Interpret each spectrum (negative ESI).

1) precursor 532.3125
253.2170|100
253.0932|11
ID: Formula candidates: C26H46NO10- (score 0.90, explains 94%). Assuming C26H46NO10-: assigned ions: 253.2170 C16H29O2-, 253.0932 C9H17O8-. CE 27.5.

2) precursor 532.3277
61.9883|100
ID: Tentative composition C30H46NO7-. CE 27.5.

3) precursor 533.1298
533.1298|11 "C25H25O13- (precursor)"
327.0724|4 "C14H15O9-"
325.0927|6 "C15H17O8-"
249.0400|6 "C12H9O6-"
234.0167|8
207.0297|60 "C10H7O5-"
205.0505|17 "C11H9O4-"
193.0138|9 "C9H5O5-"
192.0064|100
190.0271|18 "C10H6O4-•"
175.0035|6
164.0116|8
125.0245|5 "C6H5O3-"
59.0138|14 "C2H3O2-"
ID: Tentatively COc1cc(C=CC(=O)OCC2OC3c4c(cc(O)c(OC)c4O)C(=O)OC3C(O)C2O)cc(OC)c1O or a related isomer (C25H26O13, [M-H]-). Class: Cinnamic acids and derivatives. CE 27.5.
Ranked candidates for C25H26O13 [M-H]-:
COc1cc(C=CC(=O)OCC2OC3c4c(cc(O)c(OC)c4O)C(=O)OC3C(O)C2O)cc(OC)c1O: 0.28
other: 0.72

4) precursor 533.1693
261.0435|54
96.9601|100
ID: Formula candidates: C23H33O12S- (score 0.09, explains 100%). CE 27.5.

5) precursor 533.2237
533.2238|100 "C24H37O13- (precursor)"
371.1710|20 "C18H27O8-"
371.1146|2
353.1011|14
341.1008|4
323.1158|4
209.1182|72 "C12H17O3-"
194.0944|3
193.1236|3 "C12H17O2-"
191.1077|11 "C12H15O2-"
177.0922|2
176.0844|5
161.0456|6 "C6H9O5-"
151.0399|3
143.0348|3
137.0243|7 "C7H5O3-"
125.0243|4 "C6H5O3-"
123.0452|2
119.0349|4 "C4H7O4-"
113.0245|10 "C5H5O3-"
109.0295|3
108.0218|4
101.0245|20 "C4H5O3-"
99.0088|3 "C4H3O3-"
89.0244|12 "C3H5O3-"
87.0088|3 "C3H3O3-"
85.0295|11 "C4H5O2-"
84.9511|6
83.0139|4 "C4H3O2-"
82.9541|3
73.0294|7 "C3H5O2-"
71.0138|25 "C3H3O2-"
59.0138|31 "C2H3O2-"
57.0344|2
ID: Likely formula C24H38O13 ([M-H]-, ion C24H37O13-). CE 27.5.

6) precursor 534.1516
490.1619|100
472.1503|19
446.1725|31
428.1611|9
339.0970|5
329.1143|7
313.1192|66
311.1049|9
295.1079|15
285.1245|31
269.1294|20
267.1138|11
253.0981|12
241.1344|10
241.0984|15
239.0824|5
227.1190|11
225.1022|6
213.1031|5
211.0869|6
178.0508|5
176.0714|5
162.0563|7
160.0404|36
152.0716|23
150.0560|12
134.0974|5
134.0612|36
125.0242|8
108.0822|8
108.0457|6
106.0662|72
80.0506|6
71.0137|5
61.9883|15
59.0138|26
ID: Precursor loses CO2 to 490.1619. Small ions: 152.0716 C8H10NO2-, 125.0242 C6H5O3-, 108.0822 C7H10N-, 108.0457 C6H6NO-, 106.0662 C7H8N-, 80.0506 C5H6N-, 59.0138 C2H3O2-. Formula candidates: C27H24N3O9- (score 0.48, explains 96%). CE 27.5.

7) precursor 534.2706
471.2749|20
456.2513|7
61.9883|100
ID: Tentative composition C28H40NO9-. CE 27.5.

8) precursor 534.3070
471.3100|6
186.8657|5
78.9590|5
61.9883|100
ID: Tentative composition C29H44NO8-. CE 27.5.

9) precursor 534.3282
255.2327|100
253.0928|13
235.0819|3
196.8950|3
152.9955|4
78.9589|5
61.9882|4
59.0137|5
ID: Formula candidates: C26H48NO10- (score 0.90, explains 69%). Assuming C26H48NO10-: fragment formulas: 255.2327 C16H31O2-, 253.0928 C9H17O8-, 59.0137 C2H3O2-. CE 27.5.

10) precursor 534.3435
498.1256|33
491.3369|91 "C29H47O6- (HNCO lost)"
449.3272|100 "C27H45O5- (C3H3NO2 lost)"
255.2328|56 "C16H31O2-"
186.8653|85
137.0608|81 "C8H9O2-"
78.9589|87
61.9882|53
59.0135|38 "C2H3O2-"
ID: Tentative composition C30H48NO7-. CE 27.5.

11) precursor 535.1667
491.1182|8
475.1449|4 "C20H27O13- (C2H4O2 lost)"
443.1195|7 "C19H23O12- (C3H8O3 lost)"
307.1043|15 "C12H19O9-"
269.0452|7 "C15H9O5-"
259.0604|8 "C14H11O5-"
167.0351|12 "C8H7O4-"
163.0611|13 "C6H11O5-"
161.0243|4
153.0190|4
145.0512|4
135.0088|23
125.0245|34 "C6H5O3-"
119.0351|10 "C4H7O4-"
116.9286|22
115.9207|4
113.0244|5 "C5H5O3-"
107.0140|8
103.0401|11 "C4H7O3-"
101.0245|18 "C4H5O3-"
97.0295|6 "C5H5O2-"
96.9601|100
89.0243|20 "C3H5O3-"
88.9882|30 "C2HO4-"
87.0088|5 "C3H3O3-"
85.0296|14 "C4H5O2-"
79.0191|3
73.0294|12 "C3H5O2-"
72.9931|4 "C2HO3-"
71.0137|24 "C3H3O2-"
69.0346|7 "C4H5O-"
60.9930|3
59.0138|61 "C2H3O2-"
57.0346|5 "C3H5O-"
ID: Tentative composition C22H31O15-. CE 27.5.

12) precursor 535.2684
535.2609|9
337.2383|100 "C20H33O4-"
211.1125|18 "C15H15O-"
161.0244|4
125.0243|10 "C6H5O3-"
89.0244|6 "C3H5O3-"
71.0136|5 "C3H3O2-"
61.9882|5
59.0137|10 "C2H3O2-"
ID: Tentative composition C26H44ClO9-. CE 27.5.

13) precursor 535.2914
463.3066|9 "C27H43O6- (C2O3 lost)"
459.2746|10 "C27H39O6- (C2H4O3 lost)"
452.2753|6
415.2856|34 "C26H39O4-"
400.2601|7
387.2894|64 "C25H39O3-"
385.2388|6 "C24H33O4-"
372.2672|24 "C24H36O3-•"
368.3536|4
357.2432|100 "C23H33O3-"
340.7128|5
333.2076|5 "C20H29O4-"
329.2474|17
283.2161|4
54.9336|4
ID: Tentative composition C29H43O9-. CE 27.5.

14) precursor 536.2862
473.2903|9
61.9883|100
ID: Tentative composition C28H42NO9-. CE 27.5.

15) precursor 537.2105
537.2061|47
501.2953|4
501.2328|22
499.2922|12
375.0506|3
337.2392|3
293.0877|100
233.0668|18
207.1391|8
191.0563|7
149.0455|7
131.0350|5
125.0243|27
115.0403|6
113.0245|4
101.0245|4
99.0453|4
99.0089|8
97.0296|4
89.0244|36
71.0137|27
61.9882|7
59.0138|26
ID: Precursor loses HCl to 501.2328. Small ions: 149.0455 C5H9O5-, 131.0350 C5H7O4-, 125.0243 C6H5O3-, 115.0403 C5H7O3-, 99.0089 C4H3O3-, 89.0244 C3H5O3-, 71.0137 C3H3O2-, 59.0138 C2H3O2-. Commonly read as 89.0244 (lactate), though other structures fit. CE 27.5.

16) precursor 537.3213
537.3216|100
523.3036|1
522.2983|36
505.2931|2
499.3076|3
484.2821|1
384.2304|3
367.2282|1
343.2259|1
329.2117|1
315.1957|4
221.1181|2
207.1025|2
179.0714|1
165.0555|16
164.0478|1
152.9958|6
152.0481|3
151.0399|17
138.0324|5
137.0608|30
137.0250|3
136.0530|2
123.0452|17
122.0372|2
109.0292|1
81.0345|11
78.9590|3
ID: Formula candidates: C33H45O6- (score 0.58, explains 89%); C26H50O9P- (score 0.21, explains 93%). If right, neutral C33H46O6, [M-H]-. Assuming C33H45O6-: main product ions: 499.3076 C30H43O6-, 315.1957 C20H27O3-, 221.1181 C13H17O3-, 207.1025 C12H15O3-, 179.0714 C10H11O3-, 165.0555 C9H9O3-, 151.0399 C8H7O3-, 137.0608 C8H9O2-, 137.0250 C7H5O3-, 123.0452 C7H7O2-, 81.0345 C5H5O-. CE 27.5.

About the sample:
Organism listed for the study: Ardisia japonica
Mass spectrometer: Q Exactive
Title: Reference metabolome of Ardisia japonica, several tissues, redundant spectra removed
